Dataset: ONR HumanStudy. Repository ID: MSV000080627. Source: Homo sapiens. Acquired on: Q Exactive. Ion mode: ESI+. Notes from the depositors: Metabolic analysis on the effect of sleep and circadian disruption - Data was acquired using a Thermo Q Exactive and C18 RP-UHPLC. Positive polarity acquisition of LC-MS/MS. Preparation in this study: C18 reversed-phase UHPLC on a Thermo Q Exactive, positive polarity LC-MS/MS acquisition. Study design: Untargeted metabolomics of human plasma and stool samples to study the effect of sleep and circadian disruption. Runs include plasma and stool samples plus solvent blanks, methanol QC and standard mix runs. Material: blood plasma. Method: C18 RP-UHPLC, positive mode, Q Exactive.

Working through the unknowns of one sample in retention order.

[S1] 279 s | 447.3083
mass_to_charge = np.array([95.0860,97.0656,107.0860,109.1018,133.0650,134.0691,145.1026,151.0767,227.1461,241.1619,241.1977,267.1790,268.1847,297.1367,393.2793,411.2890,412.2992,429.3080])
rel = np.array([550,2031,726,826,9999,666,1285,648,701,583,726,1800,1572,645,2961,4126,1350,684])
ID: [M+H]+ of C27H42O5; best candidate, uncertain: 7alpha,12alpha-dihydroxy-3-oxocholest-4-en-27-oic acid, CC(CCCC(C)C1CCC2C3C(O)CC4=CC(=O)CCC4(C)C3CC(O)C12C)C(=O)O. This scan alone may not settle the call.
Chance of each structure for C27H42O5 [M+H]+: 7alpha,12alpha-dihydroxy-3-oxocholest-4-en-27-oic acid, CC(CCCC(C)C1CCC2C3C(O)CC4=CC(=O)CCC4(C)C3CC(O)C12C)C(=O)O: 58%; CC(CCC(=O)C(C)(C)O)C1CCC2C3C(O)CC4=CC(=O)CCC4(C)C3CC(O)C12C: 4%; something else: 38%

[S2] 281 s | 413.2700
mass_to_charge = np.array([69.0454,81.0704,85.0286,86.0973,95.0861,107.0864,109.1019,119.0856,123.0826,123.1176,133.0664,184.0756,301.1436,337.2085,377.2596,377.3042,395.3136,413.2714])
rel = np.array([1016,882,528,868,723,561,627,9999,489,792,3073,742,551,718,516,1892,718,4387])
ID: Small ions: 123.1176 C9H15+, 119.0856 C9H11+, 86.0973 C5H12N+, 81.0704 C6H9+, 69.0454 C3H5N2+.

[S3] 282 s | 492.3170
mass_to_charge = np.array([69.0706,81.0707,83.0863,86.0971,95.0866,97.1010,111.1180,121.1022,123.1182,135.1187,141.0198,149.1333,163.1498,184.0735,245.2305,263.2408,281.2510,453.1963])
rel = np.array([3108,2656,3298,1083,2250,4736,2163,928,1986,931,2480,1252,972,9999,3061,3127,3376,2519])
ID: Small ions: 97.1010 C7H13+, 95.0866 C7H11+, 83.0863 C6H11+, 81.0707 C6H9+, 69.0706 C5H9+.

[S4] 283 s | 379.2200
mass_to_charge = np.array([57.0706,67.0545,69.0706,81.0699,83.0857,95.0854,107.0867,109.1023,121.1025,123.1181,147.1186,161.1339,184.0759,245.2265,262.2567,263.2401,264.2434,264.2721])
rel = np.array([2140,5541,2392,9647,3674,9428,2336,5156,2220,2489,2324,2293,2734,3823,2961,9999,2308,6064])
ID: Small ions: 109.1023 C8H13+, 95.0854 C7H11+, 83.0857 C6H11+, 81.0699 C6H9+, 67.0545 C5H7+.

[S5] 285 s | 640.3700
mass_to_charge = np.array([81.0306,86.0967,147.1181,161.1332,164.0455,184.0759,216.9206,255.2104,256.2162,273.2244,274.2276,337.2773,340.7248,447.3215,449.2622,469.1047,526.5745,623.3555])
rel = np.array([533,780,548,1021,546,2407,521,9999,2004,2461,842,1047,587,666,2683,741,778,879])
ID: Best ion formula, uncertain: C33H54NO11+. Another ion of the same compound would help confirm this.

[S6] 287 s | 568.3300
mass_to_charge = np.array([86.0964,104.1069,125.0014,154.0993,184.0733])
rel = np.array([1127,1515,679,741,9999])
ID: Small ions: 104.1069 C5H14NO+, 86.0964 C5H12N+. Often a marker: 104.1069 (choline); isomers are possible.

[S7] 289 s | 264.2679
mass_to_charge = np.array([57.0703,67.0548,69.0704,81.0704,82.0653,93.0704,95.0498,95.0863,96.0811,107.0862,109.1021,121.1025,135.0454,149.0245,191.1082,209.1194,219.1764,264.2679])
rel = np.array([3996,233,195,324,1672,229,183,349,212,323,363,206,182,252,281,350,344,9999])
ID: Ion formula C18H34N+; adduct and structure open. This scan alone may not settle the call.

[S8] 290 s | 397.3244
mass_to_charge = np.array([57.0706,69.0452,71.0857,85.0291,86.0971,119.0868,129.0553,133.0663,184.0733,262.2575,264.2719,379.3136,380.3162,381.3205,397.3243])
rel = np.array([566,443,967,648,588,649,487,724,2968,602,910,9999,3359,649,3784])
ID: Mass differences fit H2O to 379.3136. Small ions: 86.0971 C5H12N+, 85.0291 C4H5O2+, 71.0857 C5H11+, 57.0706 C4H9+.

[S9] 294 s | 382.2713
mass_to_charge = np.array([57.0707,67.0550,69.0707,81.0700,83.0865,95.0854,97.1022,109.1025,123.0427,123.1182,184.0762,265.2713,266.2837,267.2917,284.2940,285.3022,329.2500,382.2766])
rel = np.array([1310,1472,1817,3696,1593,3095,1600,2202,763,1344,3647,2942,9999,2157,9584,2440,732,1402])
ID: Ion formula C18H41NO5P+; adduct and structure open. Likely class: Sphingolipids.

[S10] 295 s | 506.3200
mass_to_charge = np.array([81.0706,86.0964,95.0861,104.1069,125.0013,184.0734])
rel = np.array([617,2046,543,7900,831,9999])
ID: A weak lead: LPC 17:2, C25H48NO7P, [M+H]+. This scan alone may not settle the call.

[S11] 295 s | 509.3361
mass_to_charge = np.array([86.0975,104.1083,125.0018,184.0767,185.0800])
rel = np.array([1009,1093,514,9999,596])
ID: Ion formula C24H50N2O7P+; adduct and structure open. This scan alone may not settle the call.
Chance of each structure for C24H49N2O7P [M+H]+: CCCCCCCCCCCCCCCC(=O)NC(COP(=O)([O-])OCC[N+](C)(C)C)C(=O)O: 11%; something else: 89%

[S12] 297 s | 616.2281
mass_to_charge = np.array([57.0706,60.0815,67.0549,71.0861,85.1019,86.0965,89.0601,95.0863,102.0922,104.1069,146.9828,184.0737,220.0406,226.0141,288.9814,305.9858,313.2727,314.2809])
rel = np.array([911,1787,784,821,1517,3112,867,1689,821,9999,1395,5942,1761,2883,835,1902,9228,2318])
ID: Small ions: 104.1069 C5H14NO+, 95.0863 C7H11+, 86.0965 C5H12N+, 85.1019 C6H13+, 60.0815 C3H10N+. Often a marker: 104.1069 (choline); isomers are possible.

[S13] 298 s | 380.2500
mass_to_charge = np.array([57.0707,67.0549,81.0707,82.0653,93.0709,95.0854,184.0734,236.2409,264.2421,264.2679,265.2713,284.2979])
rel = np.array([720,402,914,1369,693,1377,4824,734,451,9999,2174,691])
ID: Small ions: 95.0854 C7H11+, 93.0709 C7H9+, 82.0653 C5H8N+, 81.0707 C6H9+, 57.0707 C4H9+.

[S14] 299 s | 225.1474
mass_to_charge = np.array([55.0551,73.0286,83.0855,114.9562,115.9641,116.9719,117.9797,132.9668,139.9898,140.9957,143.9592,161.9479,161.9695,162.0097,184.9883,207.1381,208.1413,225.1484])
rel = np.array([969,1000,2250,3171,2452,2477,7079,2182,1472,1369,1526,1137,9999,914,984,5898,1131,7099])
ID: Mass differences fit H2O to 207.1381. Small ions: 83.0855 C6H11+, 73.0286 C3H5O2+, 55.0551 C4H7+.

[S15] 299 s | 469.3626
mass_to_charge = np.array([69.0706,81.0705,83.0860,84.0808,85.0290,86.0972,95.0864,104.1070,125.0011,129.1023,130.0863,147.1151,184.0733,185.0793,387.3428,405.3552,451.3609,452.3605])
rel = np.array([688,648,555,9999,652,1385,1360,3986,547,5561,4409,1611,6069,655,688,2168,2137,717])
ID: Small ions: 104.1070 C5H14NO+, 95.0864 C7H11+, 86.0972 C5H12N+, 84.0808 C5H10N+, 69.0706 C5H9+. Often a marker: 104.1070 (choline), 84.0808 (lysine or pipecolate immonium); isomers are possible.

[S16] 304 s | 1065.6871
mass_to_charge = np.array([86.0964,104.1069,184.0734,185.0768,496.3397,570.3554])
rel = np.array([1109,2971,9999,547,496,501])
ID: Likely the lipid LPC 18:1 (C26H52NO7P, [2M+Na]+). Another ion of the same compound would help confirm this.

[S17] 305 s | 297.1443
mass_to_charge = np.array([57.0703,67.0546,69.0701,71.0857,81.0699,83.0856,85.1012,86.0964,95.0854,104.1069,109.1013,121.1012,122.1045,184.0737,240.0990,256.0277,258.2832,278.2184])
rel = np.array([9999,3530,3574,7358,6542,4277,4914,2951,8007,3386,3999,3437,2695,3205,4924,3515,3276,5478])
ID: Tentative formulas, best first: C14H21N2O5+ (score 0.17, explains 78%). Small ions: 95.0854 C7H11+, 85.1012 C6H13+, 81.0699 C6H9+, 71.0857 C5H11+, 57.0703 C4H9+.

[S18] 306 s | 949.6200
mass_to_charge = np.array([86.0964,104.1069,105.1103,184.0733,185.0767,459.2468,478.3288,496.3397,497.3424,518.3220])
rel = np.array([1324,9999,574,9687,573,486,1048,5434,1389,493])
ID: Small ions: 104.1069 C5H14NO+, 86.0964 C5H12N+. Often a marker: 104.1069 (choline); isomers are possible.

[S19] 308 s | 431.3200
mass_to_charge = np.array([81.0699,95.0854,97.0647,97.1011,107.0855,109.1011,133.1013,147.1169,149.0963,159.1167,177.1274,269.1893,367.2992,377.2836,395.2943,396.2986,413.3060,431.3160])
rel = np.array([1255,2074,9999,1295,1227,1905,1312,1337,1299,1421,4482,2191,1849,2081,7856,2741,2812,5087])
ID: Small ions: 159.1167 C12H15+, 147.1169 C11H15+, 133.1013 C10H13+, 109.1011 C8H13+, 95.0854 C7H11+.

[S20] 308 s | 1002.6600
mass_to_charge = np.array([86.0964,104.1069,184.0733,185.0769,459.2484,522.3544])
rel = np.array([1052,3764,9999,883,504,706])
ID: Small ions: 104.1069 C5H14NO+, 86.0964 C5H12N+. Often a marker: 104.1069 (choline); isomers are possible.

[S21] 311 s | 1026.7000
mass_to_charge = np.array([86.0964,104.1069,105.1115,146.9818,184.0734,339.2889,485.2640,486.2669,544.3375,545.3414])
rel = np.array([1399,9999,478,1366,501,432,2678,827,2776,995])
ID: Small ions: 104.1069 C5H14NO+, 86.0964 C5H12N+. Often a marker: 104.1069 (choline); isomers are possible.

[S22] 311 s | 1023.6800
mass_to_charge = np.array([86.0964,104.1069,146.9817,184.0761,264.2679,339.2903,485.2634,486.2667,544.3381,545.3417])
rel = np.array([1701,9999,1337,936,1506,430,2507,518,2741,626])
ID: Small ions: 104.1069 C5H14NO+, 86.0964 C5H12N+. Often a marker: 104.1069 (choline); isomers are possible.

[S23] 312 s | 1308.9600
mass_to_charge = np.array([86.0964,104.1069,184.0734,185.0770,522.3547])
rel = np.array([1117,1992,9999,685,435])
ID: Small ions: 104.1069 C5H14NO+, 86.0964 C5H12N+. Often a marker: 104.1069 (choline); isomers are possible.

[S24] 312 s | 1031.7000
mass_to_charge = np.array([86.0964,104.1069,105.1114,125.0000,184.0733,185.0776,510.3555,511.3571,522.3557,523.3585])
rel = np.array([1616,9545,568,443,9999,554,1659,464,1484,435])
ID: Small ions: 104.1069 C5H14NO+, 86.0964 C5H12N+. Often a marker: 104.1069 (choline); isomers are possible.

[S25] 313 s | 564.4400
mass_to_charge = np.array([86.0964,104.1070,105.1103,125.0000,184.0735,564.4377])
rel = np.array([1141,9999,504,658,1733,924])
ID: Ion C30H63NO6P+, likely [M+H]+ of C30H62NO6P; structure open.
